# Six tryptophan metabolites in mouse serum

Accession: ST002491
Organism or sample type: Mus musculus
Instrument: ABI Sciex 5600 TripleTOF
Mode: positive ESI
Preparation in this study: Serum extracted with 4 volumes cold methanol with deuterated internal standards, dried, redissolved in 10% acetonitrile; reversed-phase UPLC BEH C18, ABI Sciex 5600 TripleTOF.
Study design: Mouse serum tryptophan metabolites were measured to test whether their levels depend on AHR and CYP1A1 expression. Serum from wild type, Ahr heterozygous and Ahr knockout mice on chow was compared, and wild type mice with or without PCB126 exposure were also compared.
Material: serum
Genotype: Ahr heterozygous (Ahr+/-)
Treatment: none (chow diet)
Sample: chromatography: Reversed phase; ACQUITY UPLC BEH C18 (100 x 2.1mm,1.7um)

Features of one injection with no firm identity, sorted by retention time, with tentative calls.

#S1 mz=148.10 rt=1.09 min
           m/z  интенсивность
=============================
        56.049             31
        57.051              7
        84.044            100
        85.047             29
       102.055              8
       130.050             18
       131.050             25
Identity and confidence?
Reads as inorganic or metal-containing ion. A better scan would help confirm this. The spectrum may be mixed.

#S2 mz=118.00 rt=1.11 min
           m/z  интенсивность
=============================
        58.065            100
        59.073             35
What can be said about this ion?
Reads as inorganic or metal-containing ion. A better scan would help confirm this.

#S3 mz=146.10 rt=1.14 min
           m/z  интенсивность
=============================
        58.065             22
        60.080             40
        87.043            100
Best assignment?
Reads as inorganic or metal-containing ion. A better scan would help confirm this.

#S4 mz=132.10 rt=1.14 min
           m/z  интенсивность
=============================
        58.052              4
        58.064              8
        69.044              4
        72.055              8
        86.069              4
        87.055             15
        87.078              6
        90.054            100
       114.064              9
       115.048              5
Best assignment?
Low-mass fragments fit 87.055 C3H7N2O+.

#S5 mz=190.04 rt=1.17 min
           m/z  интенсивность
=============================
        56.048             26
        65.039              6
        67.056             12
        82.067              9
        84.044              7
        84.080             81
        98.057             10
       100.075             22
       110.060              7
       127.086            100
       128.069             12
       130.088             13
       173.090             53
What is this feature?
Reads as inorganic or metal-containing ion. A better scan would help confirm this.

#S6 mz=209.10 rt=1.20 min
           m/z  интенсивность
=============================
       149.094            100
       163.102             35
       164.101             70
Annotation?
Reads as inorganic or metal-containing ion. A better scan would help confirm this.

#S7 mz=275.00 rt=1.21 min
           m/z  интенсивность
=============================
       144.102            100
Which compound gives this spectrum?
Reads as inorganic or metal-containing ion. A better scan would help confirm this.

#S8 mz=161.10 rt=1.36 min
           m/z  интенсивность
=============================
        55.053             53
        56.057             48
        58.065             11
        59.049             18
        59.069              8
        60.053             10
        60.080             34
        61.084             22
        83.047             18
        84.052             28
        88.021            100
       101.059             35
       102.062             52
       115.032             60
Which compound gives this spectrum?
Reads as inorganic or metal-containing ion. A better scan would help confirm this.

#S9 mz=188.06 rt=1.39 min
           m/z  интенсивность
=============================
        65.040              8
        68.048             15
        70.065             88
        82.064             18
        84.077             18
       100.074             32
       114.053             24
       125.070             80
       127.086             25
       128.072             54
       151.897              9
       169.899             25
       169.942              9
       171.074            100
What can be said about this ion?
Reads as inorganic or metal-containing ion. A better scan would help confirm this.

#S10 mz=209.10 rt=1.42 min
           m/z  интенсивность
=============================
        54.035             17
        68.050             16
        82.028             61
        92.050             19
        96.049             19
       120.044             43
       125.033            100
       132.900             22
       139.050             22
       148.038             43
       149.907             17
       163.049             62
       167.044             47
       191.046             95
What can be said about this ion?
Reads as inorganic or metal-containing ion. A better scan would help confirm this.

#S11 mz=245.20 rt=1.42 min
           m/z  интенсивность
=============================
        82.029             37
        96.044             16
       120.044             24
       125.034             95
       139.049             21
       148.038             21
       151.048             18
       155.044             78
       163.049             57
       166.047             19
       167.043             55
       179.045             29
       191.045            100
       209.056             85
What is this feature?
Reads as inorganic or metal-containing ion. A better scan would help confirm this.

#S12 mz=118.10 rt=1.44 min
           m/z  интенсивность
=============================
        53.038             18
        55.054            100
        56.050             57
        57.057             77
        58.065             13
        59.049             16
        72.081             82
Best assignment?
Low-mass fragments fit 59.049 C3H7O+.

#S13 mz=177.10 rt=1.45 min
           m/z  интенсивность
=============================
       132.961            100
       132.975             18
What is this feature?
Reads as inorganic or metal-containing ion. A better scan would help confirm this.

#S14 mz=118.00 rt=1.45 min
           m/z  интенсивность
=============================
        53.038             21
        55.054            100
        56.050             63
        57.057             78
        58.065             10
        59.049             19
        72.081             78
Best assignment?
Reads as inorganic or metal-containing ion. A better scan would help confirm this.

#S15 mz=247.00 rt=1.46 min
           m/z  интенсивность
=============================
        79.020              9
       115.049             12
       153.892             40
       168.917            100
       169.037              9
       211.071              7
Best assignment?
Reads as inorganic or metal-containing ion. A better scan would help confirm this.

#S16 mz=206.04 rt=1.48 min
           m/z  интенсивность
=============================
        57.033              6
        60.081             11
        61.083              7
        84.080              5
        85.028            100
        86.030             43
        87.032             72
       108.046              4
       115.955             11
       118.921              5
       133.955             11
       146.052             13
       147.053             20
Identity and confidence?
Reads as inorganic or metal-containing ion. A better scan would help confirm this.

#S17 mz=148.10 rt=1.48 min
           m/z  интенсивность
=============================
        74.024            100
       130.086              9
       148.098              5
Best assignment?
Reads as inorganic or metal-containing ion. A better scan would help confirm this.

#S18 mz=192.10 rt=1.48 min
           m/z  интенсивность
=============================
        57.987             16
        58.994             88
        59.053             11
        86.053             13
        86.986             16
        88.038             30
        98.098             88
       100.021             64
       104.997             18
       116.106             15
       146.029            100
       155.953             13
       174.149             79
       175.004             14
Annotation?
Reads as inorganic or metal-containing ion. A better scan would help confirm this.

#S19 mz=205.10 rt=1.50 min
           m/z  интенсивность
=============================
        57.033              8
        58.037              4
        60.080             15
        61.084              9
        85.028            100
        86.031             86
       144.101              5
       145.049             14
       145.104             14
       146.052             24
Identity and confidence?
Reads as inorganic or metal-containing ion. A better scan would help confirm this.

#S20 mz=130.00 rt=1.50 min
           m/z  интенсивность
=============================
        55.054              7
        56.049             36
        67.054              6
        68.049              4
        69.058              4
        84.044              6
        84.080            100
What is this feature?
Reads as inorganic or metal-containing ion. A better scan would help confirm this.

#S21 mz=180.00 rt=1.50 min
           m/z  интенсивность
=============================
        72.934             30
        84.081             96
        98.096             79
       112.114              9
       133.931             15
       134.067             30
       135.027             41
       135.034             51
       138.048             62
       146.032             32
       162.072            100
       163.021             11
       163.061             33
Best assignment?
Reads as inorganic or metal-containing ion. A better scan would help confirm this.

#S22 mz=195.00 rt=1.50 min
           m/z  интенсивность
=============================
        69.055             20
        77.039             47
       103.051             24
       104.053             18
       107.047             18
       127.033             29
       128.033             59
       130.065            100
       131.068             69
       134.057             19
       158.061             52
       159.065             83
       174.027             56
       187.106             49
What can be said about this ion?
No confident match or formula.

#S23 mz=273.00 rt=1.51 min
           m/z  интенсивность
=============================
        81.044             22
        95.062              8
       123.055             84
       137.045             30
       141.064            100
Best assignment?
Reads as inorganic or metal-containing ion. A better scan would help confirm this.

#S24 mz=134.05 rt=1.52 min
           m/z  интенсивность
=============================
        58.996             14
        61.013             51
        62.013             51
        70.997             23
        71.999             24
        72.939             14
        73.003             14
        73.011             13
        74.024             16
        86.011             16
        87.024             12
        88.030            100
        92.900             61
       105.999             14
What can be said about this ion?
Reads as inorganic or metal-containing ion. A better scan would help confirm this.

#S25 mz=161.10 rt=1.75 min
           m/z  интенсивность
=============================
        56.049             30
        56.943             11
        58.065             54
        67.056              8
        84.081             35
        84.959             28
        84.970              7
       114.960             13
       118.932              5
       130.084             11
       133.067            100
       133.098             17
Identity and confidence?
Reads as inorganic or metal-containing ion. A better scan would help confirm this.

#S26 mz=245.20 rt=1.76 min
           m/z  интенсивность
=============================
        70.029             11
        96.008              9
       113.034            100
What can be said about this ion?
Reads as inorganic or metal-containing ion. A better scan would help confirm this.

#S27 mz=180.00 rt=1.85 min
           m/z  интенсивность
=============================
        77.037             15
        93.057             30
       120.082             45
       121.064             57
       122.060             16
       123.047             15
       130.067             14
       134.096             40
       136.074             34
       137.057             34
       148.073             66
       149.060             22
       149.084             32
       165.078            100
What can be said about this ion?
Reads as inorganic or metal-containing ion. A better scan would help confirm this.

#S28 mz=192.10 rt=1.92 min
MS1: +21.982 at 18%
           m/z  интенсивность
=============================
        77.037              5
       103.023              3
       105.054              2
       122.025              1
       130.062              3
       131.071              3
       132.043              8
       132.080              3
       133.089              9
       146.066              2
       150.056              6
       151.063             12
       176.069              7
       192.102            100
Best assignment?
Reads as inorganic or metal-containing ion. A better scan would help confirm this.

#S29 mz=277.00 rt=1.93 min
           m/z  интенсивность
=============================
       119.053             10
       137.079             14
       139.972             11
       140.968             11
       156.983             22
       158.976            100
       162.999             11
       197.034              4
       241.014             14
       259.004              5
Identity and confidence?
Reads as inorganic or metal-containing ion. A better scan would help confirm this.
